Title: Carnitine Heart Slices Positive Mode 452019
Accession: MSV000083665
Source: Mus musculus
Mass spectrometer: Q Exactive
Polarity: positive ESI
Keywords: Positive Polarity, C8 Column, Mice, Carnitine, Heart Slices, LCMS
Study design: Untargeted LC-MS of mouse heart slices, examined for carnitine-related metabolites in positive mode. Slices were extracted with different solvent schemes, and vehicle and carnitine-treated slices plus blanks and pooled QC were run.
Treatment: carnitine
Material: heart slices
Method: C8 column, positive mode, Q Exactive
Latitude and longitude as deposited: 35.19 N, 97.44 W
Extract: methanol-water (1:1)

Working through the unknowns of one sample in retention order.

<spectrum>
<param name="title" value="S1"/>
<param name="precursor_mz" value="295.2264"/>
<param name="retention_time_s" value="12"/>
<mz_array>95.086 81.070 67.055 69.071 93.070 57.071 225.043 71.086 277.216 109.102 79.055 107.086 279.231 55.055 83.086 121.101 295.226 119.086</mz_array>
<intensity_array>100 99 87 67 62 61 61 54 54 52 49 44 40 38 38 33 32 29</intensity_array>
<ion>"C7H11+" "C6H9+" "C5H7+" "C5H9+" "C7H9+" "C4H9+" "" "C5H11+" "C18H29O2+ loss of H2O" "C8H13+" "C6H7+" "C8H11+" "" "C4H7+" "C6H11+" "C9H13+" "C18H31O3+ (precursor)" "C9H11+"</ion>
</spectrum>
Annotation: Ion C18H31O3+, likely [M+H]+ of C18H30O3; structure open. Likely class: Fatty Acyls. Estimated probability 0.79.

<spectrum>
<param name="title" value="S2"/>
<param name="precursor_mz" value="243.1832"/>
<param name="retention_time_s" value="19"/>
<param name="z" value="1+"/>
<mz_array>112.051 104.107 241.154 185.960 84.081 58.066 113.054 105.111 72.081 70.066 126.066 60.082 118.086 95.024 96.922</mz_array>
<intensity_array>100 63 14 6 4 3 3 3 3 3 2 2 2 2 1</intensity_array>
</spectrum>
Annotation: Low-mass fragments fit 112.051 C4H6N3O+, 104.107 C5H14NO+. Often a marker: 104.107 (choline); isomers are possible.

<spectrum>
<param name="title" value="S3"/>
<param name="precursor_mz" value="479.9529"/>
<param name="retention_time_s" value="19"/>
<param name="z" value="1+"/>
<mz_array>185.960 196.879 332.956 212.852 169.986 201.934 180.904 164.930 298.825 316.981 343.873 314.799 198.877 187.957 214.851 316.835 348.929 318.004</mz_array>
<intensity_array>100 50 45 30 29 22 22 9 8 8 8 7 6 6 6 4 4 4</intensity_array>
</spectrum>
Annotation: Likely inorganic or metal-containing ion. Estimated probability 0.80.

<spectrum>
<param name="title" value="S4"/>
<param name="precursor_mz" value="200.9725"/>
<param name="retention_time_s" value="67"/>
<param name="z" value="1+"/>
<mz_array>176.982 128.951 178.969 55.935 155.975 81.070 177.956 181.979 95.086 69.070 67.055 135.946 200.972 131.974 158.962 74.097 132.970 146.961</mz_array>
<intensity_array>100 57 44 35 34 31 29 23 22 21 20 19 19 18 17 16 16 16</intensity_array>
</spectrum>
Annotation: Likely inorganic or metal-containing ion. Estimated probability 0.80.

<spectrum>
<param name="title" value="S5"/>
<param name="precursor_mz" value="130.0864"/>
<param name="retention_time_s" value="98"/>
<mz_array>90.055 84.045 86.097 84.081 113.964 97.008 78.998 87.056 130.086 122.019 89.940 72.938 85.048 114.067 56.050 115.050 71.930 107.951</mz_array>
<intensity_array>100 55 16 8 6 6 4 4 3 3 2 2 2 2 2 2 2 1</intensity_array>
<ion>"C3H8NO2+ loss of C3H4" "C4H6NO+ loss of C2H6O" "C5H12N+ loss of CO2" "C5H10N+ loss of CH2O2" "" "" "" "" "C6H12NO2+ (precursor)" "" "" "" "" "" "" "" "" ""</ion>
</spectrum>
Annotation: Ion C6H12NO2+, likely [M+H]+ of C6H11NO2; structure open. Estimated probability 0.86.
Ranked candidates for C6H11NO2 [M+H]+: 0.17 2-(prop-1-en-2-ylamino)propanoic acid, C=C(C)NC(C)C(=O)O; 0.83 none of these

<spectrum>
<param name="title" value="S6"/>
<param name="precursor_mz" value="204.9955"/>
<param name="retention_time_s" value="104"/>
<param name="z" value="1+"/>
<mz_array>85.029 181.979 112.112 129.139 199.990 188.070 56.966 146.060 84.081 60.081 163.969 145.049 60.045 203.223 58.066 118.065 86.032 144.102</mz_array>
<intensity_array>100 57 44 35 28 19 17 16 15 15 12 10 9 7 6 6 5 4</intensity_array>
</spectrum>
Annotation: No annotation.

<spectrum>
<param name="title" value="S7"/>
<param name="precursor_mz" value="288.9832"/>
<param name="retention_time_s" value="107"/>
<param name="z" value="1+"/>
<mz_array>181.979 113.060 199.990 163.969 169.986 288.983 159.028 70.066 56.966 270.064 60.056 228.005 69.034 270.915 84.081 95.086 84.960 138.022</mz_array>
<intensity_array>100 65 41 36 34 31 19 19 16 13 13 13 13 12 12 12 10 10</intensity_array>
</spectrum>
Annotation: Low-mass fragments fit 84.081 C5H10N+, 70.066 C4H8N+, 69.034 C4H5O+. Often a marker: 70.066 (proline immonium); isomers are possible.

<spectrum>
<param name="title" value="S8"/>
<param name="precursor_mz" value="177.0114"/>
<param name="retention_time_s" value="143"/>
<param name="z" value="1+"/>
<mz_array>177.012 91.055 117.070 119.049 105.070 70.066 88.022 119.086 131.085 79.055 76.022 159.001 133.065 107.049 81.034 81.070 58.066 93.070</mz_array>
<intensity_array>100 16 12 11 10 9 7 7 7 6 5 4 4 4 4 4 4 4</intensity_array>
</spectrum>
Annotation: Mass differences fit H2O to 159.001.

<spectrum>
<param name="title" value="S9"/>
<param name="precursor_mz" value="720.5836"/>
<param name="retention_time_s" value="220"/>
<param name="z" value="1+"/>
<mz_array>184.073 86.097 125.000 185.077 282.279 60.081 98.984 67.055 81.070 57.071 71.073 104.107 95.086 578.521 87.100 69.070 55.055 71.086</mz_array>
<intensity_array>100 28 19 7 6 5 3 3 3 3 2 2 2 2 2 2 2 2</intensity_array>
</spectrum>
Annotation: Low-mass fragments fit 86.097 C5H12N+, 60.081 C3H10N+.

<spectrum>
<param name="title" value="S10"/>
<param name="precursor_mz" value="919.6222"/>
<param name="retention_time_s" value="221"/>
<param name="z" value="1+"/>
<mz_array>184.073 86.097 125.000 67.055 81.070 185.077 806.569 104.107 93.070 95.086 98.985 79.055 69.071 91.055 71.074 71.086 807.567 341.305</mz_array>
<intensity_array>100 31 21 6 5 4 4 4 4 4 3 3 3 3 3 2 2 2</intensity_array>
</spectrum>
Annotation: Low-mass fragments fit 86.097 C5H12N+, 67.055 C5H7+.

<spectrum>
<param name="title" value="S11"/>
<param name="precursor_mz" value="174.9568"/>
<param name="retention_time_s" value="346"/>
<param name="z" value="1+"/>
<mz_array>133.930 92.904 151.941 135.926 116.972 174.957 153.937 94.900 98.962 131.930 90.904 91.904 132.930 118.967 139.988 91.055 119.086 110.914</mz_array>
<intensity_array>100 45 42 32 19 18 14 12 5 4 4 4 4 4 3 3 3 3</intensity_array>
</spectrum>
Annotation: Likely inorganic or metal-containing ion. Estimated probability 0.80.

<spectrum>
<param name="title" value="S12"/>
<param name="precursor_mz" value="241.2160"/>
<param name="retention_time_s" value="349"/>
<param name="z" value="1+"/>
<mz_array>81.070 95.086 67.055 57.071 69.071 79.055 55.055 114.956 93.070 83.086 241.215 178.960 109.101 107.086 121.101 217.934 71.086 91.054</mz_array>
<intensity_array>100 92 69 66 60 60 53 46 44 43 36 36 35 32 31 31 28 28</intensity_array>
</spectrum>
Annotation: Low-mass fragments fit 109.101 C8H13+, 95.086 C7H11+, 83.086 C6H11+, 81.070 C6H9+, 71.086 C5H11+, 69.071 C5H9+, 67.055 C5H7+, 57.071 C4H9+, 55.055 C4H7+.

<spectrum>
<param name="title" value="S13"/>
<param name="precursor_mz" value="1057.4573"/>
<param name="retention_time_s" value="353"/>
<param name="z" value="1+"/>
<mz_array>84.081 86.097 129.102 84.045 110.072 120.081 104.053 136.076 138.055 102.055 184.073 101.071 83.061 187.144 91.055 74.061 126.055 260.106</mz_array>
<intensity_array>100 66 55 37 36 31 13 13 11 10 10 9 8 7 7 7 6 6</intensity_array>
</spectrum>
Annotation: Low-mass fragments fit 120.081 C8H10N+, 110.072 C5H8N3+, 102.055 C4H8NO2+, 101.071 C4H9N2O+, 91.055 C7H7+, 86.097 C5H12N+, 84.081 C5H10N+, 84.045 C4H6NO+, 83.061 C4H7N2+, 74.061 C3H8NO+. Often a marker: 120.081 (phenylalanine immonium), 110.072 (histidine immonium), 84.081 (lysine or pipecolate immonium); isomers are possible.

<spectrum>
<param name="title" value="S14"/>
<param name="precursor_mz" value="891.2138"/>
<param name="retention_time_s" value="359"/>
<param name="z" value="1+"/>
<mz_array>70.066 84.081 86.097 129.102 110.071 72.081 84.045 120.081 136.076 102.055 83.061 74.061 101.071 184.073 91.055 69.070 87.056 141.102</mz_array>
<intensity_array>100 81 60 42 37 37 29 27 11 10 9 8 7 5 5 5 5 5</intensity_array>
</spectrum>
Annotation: Low-mass fragments fit 120.081 C8H10N+, 110.071 C5H8N3+, 102.055 C4H8NO2+, 101.071 C4H9N2O+, 91.055 C7H7+, 87.056 C3H7N2O+, 86.097 C5H12N+, 84.081 C5H10N+, 84.045 C4H6NO+, 83.061 C4H7N2+, 74.061 C3H8NO+, 72.081 C4H10N+, 70.066 C4H8N+, 69.070 C5H9+. Often a marker: 120.081 (phenylalanine immonium), 110.071 (histidine immonium), 84.081 (lysine or pipecolate immonium); isomers are possible.

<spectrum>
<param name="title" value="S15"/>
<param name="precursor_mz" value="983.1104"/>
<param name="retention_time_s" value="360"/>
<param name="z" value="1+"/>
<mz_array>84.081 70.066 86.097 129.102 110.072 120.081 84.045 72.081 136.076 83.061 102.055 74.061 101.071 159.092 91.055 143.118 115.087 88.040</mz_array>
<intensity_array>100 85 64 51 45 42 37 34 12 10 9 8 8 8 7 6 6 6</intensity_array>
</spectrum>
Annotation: Low-mass fragments fit 159.092 C10H11N2+, 120.081 C8H10N+, 115.087 C5H11N2O+, 110.072 C5H8N3+, 102.055 C4H8NO2+, 101.071 C4H9N2O+, 91.055 C7H7+, 88.040 C3H6NO2+, 86.097 C5H12N+, 84.081 C5H10N+, 84.045 C4H6NO+, 83.061 C4H7N2+, 74.061 C3H8NO+, 72.081 C4H10N+, 70.066 C4H8N+. Often a marker: 120.081 (phenylalanine immonium), 110.072 (histidine immonium), 86.097 (leucine or isoleucine immonium); isomers are possible.

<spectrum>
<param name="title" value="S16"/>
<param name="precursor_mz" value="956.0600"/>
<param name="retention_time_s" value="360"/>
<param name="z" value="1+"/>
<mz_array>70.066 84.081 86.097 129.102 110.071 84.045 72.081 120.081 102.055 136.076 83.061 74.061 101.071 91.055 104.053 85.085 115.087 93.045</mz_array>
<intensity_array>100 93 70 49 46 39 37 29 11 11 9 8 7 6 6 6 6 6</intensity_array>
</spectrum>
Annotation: Low-mass fragments fit 120.081 C8H10N+, 115.087 C5H11N2O+, 110.071 C5H8N3+, 102.055 C4H8NO2+, 101.071 C4H9N2O+, 93.045 C5H5N2+, 91.055 C7H7+, 86.097 C5H12N+, 84.081 C5H10N+, 84.045 C4H6NO+, 83.061 C4H7N2+, 74.061 C3H8NO+, 72.081 C4H10N+, 70.066 C4H8N+. Often a marker: 120.081 (phenylalanine immonium), 110.071 (histidine immonium), 84.081 (lysine or pipecolate immonium); isomers are possible.

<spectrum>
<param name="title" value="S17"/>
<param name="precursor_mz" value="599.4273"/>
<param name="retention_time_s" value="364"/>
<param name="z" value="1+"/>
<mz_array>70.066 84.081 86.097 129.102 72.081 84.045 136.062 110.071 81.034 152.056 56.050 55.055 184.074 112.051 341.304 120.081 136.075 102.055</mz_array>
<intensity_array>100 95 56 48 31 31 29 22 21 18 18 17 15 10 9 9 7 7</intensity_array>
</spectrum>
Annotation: Low-mass fragments fit 120.081 C8H10N+, 112.051 C4H6N3O+, 110.071 C5H8N3+, 102.055 C4H8NO2+, 86.097 C5H12N+, 84.081 C5H10N+, 84.045 C4H6NO+, 81.034 C5H5O+, 72.081 C4H10N+, 70.066 C4H8N+, 56.050 C3H6N+, 55.055 C4H7+. Often a marker: 110.071 (histidine immonium), 84.081 (lysine or pipecolate immonium), 84.045 (glutamate or glutamine fragment); isomers are possible.

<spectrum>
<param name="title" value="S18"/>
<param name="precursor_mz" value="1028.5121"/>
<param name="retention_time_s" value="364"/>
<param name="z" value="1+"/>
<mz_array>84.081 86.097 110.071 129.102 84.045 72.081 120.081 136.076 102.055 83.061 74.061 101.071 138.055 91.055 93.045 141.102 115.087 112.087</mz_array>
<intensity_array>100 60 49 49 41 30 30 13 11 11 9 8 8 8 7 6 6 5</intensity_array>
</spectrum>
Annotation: Low-mass fragments fit 120.081 C8H10N+, 115.087 C5H11N2O+, 112.087 C5H10N3+, 110.071 C5H8N3+, 102.055 C4H8NO2+, 101.071 C4H9N2O+, 93.045 C5H5N2+, 91.055 C7H7+, 86.097 C5H12N+, 84.081 C5H10N+, 84.045 C4H6NO+, 83.061 C4H7N2+, 74.061 C3H8NO+, 72.081 C4H10N+. Often a marker: 120.081 (phenylalanine immonium), 110.071 (histidine immonium), 84.081 (lysine or pipecolate immonium); isomers are possible.

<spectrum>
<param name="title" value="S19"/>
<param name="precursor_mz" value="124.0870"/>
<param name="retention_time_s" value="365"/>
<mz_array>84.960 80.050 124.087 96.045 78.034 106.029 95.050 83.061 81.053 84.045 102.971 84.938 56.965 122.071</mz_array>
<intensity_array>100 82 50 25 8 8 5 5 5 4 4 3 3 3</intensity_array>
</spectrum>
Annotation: Composition C6H10N3+; not identified further. Possibly formed in the source.

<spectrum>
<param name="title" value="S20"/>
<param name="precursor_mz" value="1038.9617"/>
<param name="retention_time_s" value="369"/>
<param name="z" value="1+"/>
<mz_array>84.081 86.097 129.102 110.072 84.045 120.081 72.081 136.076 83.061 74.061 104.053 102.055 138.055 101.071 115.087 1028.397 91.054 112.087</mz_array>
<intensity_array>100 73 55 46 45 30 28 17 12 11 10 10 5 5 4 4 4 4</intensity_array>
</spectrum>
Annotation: Low-mass fragments fit 120.081 C8H10N+, 110.072 C5H8N3+, 102.055 C4H8NO2+, 86.097 C5H12N+, 84.081 C5H10N+, 84.045 C4H6NO+, 83.061 C4H7N2+, 74.061 C3H8NO+, 72.081 C4H10N+. Often a marker: 120.081 (phenylalanine immonium), 110.072 (histidine immonium), 86.097 (leucine or isoleucine immonium); isomers are possible.
